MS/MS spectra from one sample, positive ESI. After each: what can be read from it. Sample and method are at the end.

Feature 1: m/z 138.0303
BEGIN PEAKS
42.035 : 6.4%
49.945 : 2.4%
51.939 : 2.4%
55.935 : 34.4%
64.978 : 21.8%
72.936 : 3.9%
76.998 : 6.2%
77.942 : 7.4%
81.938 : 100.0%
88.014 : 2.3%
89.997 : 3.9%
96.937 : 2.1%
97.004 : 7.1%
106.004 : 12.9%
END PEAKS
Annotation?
Mass differences fit CH4O to 106.004. By mass alone: 42.035 C2H4N+. No formula scored well. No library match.

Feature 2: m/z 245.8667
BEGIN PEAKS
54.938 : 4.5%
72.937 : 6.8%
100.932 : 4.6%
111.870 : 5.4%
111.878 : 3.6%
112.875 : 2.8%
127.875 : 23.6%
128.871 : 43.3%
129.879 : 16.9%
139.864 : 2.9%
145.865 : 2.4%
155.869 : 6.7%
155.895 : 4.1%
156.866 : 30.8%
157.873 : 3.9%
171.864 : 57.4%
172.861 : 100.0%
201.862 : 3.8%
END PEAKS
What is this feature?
Likely inorganic or metal-containing ion. (p = 0.80).

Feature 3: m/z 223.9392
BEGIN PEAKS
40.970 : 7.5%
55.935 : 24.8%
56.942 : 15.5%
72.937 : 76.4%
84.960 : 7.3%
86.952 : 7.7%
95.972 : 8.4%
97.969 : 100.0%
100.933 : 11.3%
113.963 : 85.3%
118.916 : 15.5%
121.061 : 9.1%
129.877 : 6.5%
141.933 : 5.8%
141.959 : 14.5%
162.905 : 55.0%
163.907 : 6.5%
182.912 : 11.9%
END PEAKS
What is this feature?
Likely inorganic or metal-containing ion. (p = 0.80).

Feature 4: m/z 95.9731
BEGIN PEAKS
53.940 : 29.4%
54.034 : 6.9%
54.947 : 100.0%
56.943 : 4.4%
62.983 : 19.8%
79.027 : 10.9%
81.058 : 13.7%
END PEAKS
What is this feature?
Likely inorganic or metal-containing ion. (p = 0.80).

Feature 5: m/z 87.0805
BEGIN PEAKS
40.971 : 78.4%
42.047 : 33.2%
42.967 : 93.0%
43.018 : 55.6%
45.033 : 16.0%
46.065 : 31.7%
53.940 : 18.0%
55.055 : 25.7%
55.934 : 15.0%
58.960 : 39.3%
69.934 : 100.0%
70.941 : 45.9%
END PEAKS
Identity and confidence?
C5H11O+; most likely C5H10O as [M+H]+. No structure assigned. Much of the strong signal is not assigned to this ion.

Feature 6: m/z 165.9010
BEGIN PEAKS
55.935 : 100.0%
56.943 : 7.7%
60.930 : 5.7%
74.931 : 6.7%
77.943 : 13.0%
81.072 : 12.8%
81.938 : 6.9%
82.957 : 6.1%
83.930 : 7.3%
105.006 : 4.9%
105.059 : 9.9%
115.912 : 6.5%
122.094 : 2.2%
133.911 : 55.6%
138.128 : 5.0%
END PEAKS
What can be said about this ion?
Likely inorganic or metal-containing ion. (p = 0.80).

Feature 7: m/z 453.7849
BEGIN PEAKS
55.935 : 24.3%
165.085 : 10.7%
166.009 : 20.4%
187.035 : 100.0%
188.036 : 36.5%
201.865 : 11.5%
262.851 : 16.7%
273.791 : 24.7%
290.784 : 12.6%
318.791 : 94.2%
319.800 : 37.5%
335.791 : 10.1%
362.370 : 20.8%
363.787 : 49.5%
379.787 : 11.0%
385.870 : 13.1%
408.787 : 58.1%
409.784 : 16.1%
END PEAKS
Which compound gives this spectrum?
Likely inorganic or metal-containing ion. (p = 0.80).

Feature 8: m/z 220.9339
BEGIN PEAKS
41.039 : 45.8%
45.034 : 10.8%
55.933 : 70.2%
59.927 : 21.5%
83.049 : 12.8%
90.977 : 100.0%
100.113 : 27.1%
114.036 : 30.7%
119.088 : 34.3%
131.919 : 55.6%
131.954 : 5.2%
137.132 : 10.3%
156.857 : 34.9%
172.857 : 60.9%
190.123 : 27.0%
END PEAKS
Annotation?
No formula scored well. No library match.

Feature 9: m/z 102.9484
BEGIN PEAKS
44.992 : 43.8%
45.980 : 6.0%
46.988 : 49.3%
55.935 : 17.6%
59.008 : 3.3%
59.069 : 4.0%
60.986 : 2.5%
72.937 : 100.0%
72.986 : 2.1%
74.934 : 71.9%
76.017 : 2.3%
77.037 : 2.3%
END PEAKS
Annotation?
Likely inorganic or metal-containing ion. (p = 0.80).

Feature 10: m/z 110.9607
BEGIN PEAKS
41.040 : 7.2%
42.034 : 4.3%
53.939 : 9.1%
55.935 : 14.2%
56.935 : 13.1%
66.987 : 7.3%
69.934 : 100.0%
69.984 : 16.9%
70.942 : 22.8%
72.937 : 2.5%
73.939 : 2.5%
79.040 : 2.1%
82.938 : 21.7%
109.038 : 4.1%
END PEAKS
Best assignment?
Likely inorganic or metal-containing ion. (p = 0.80).

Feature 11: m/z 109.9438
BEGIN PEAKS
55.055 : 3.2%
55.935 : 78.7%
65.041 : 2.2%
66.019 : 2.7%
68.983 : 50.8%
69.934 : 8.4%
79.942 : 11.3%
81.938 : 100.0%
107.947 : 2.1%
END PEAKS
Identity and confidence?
Likely inorganic or metal-containing ion. (p = 0.80).

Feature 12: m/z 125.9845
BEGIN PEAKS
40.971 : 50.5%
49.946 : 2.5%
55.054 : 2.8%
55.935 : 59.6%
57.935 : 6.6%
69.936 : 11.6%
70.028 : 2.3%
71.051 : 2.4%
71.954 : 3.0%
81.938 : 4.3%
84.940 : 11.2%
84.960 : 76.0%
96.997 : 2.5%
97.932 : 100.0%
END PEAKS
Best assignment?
Likely inorganic or metal-containing ion. (p = 0.80).

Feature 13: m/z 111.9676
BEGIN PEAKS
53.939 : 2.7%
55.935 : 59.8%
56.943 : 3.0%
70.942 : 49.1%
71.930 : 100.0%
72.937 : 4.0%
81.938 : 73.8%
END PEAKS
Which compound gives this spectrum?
Likely inorganic or metal-containing ion. (p = 0.80).

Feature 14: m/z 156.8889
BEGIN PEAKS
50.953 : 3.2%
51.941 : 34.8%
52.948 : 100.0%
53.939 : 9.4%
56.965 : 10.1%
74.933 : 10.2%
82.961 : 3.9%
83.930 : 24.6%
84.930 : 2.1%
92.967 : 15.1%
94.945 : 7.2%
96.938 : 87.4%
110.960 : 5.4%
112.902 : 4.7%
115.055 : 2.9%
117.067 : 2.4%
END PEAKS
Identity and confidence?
Likely inorganic or metal-containing ion. (p = 0.80).

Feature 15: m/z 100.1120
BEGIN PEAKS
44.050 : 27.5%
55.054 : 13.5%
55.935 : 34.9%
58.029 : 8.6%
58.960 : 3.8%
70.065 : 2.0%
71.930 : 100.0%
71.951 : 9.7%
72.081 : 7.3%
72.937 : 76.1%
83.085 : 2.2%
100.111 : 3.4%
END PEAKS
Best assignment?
C6H14N+; most likely C6H13N as [M+H]+. No structure assigned. Much of the strong signal is not assigned to this ion.

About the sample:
Organism or sample type: Homo sapiens
Instrument: 6545 Q-TOF LC/MS
Title: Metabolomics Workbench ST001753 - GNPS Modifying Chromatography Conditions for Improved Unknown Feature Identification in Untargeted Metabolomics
Tags: GNPS
